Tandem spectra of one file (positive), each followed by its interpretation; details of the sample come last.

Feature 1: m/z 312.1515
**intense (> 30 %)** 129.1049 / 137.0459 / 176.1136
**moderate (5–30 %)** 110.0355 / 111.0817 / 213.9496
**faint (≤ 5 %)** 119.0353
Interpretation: By mass alone: 110.0355 C4H4N3O+. Retention time: 6.8 min.

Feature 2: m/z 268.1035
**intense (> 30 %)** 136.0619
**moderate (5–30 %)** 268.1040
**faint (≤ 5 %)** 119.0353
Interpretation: Likely formula C10H13N5O4 ([M+H]+, ion C10H14N5O4+). Retention time: 6.7 min.
Peak assignments: 136.0619 C5H6N5+; 268.1040 precursor
Candidates for C10H13N5O4 [M+H]+, with the chance of each: Adenosine, Nc1ncnc2c1ncn2C1OC(CO)C(O)C1O, p=32%; none of these, p=68%

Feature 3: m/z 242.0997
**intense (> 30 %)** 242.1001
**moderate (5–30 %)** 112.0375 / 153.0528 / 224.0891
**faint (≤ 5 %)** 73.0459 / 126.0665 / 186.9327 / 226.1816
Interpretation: Likely pantothenic acid, CC(C)(CO)C(O)C(=O)NCCC(=O)O (C9H17NO5, [M+Na]+). Retention time: 6.0 min.
Peak assignments: 112.0375 C3H7NNaO2+; 153.0528 C6H10NaO3+ (loss of C3H7NO2); 224.0891 C9H15NNaO4+ (loss of H2O); 242.1001 precursor
Candidates for C9H17NO5 [M+Na]+, with the chance of each: pantothenic acid, CC(C)(CO)C(O)C(=O)NCCC(=O)O, p=82%; none of these, p=18%

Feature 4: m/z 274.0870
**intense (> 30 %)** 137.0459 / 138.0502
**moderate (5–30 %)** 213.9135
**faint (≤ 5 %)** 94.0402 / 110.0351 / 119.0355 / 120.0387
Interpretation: Ion formula C10H9N8O2+; adduct and structure open. What was isolated is the M+1 isotope of that ion. Retention time: 6.9 min.

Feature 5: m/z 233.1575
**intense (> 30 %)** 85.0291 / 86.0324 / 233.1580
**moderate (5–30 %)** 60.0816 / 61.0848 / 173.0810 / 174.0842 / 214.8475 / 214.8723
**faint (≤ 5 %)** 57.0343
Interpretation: Ion formula C11H22NO4+; adduct and structure open. What was isolated is the M+1 isotope of that ion. Retention time: 5.4 min.

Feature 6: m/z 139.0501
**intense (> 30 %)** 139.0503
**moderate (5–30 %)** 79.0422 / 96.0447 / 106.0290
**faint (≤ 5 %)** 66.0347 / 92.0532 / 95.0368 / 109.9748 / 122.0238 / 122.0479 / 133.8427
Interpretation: Likely Nicotinamide N-oxide, NC(=O)c1ccc[n+]([O-])c1 (C6H6N2O2, [M+H]+). Likely class: Pyridines and derivatives. Retention time: 6.2 min.
Peak assignments: 66.0347 C4H4N+ (loss of C2H3NO2); 79.0422 C5H5N+•; 95.0368 C5H5NO+•; 96.0447 C5H6NO+ (loss of HNCO); 122.0238 C6H4NO2+ (loss of NH3); 122.0479 C6H6N2O+•; 139.0503 precursor
Candidates for C6H6N2O2 [M+H]+, with the chance of each: Nicotinamide N-oxide, NC(=O)c1ccc[n+]([O-])c1, p=70%; 1-oxidopyridin-1-ium-4-carboxamide, NC(=O)c1cc[n+]([O-])cc1, p=10%; oxazepine-7-carboxamide, NC(=O)C1=CC=CC=NO1, p=6%; none of these, p=14%

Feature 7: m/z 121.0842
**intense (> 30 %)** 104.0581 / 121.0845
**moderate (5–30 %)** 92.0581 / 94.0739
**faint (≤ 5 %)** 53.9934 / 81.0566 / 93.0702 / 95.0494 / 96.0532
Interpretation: Tentative composition C8H10N+. What was isolated is the M+1 isotope of that ion. Retention time: 6.7 min.

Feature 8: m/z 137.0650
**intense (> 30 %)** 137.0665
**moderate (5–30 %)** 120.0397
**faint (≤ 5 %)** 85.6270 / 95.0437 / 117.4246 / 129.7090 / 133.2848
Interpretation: Tentative composition C5H6N5+. What was isolated is the M+1 isotope of that ion. Retention time: 5.9 min.

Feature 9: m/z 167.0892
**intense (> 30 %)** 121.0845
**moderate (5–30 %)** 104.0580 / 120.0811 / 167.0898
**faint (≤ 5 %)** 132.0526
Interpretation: Precursor loses CH2O2 to 121.0845. Retention time: 6.7 min.

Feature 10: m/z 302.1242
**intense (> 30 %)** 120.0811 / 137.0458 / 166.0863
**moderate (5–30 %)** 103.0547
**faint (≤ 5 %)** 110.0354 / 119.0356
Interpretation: Tentative formulas, best first: C14H16N5O3+ 0.82. The first would be C14H15N5O3 as [M+H]+. If C14H16N5O3+: main product ions: 166.0863 C9H12NO2+, 137.0458 C5H5N4O+, 120.0811 C8H10N+, 119.0356 C5H3N4+, 110.0354 C4H4N3O+, 103.0547 C8H7+. Retention time: 6.9 min.

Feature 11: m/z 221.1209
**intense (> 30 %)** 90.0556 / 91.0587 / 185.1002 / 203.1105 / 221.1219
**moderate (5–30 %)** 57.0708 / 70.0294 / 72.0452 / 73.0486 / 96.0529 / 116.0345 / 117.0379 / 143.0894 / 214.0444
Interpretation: Ion formula C9H18NO5+; adduct and structure open. What was isolated is the M+1 isotope of that ion. Retention time: 6.0 min.

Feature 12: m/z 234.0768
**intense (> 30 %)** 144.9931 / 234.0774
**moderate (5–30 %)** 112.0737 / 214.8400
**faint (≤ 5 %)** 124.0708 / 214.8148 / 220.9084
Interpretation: Tentative composition C7H17NNaO4S+. Retention time: 6.4 min.
Peak assignments: 112.0737 C4H11NNaO+; 144.9931 C3H6NaO3S+ (loss of C4H11NO); 234.0774 precursor
Candidates for C7H17NO4S [M+Na]+, with the chance of each: C[N+](C)(CCO)CCCS(=O)(=O)[O-], p=11%; none of these, p=89%

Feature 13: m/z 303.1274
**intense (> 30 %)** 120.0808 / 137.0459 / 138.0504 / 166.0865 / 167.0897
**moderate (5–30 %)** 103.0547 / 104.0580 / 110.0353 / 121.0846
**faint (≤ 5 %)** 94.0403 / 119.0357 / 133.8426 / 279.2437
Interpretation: Tentative formulas, best first: C15H19N4OS+ 0.34. By mass alone: 137.0459 C5H5N4O+, 120.0808 C8H10N+, 110.0353 C4H4N3O+, 103.0547 C8H7+. Possible markers: 120.0808 (phenylalanine immonium). Retention time: 6.7 min.

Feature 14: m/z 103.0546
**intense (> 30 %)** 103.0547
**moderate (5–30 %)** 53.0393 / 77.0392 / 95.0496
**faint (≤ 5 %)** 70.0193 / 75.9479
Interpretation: Ion formula C8H7+; adduct and structure open. This scan alone may not settle the call. Retention time: 6.7 min.

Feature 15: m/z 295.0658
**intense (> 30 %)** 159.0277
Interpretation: Ion formula C10H8N8NaO2+; adduct and structure open. Another ion of the same compound would help confirm this. Retention time: 6.9 min.
Peak assignments: 159.0277 C5H4N4NaO+

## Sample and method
Sample origin: Mus musculus
Instrument: Thermo Q Exactive HF hybrid Orbitrap
Study design: Neonatal mice were made hyperglycemic with streptozotocin to model phase I retinopathy of prematurity, and retinas at postnatal day 10 were compared with vehicle-injected controls. The study asks how hyperglycemia changes retinal amino acid and metabolite profiles.
Sample metadata: treatment: vehicle (PBS); time: postnatal day 10; health: normal control; strain: C57BL/6J; material: Retina; extract: 80% methanol; method: HILIC; SeQuant ZIC-pHILIC (150 x 2.1mm, 5um)
Data set: Postnatal hyperglycemia alters amino acid profile in retinas
Accession: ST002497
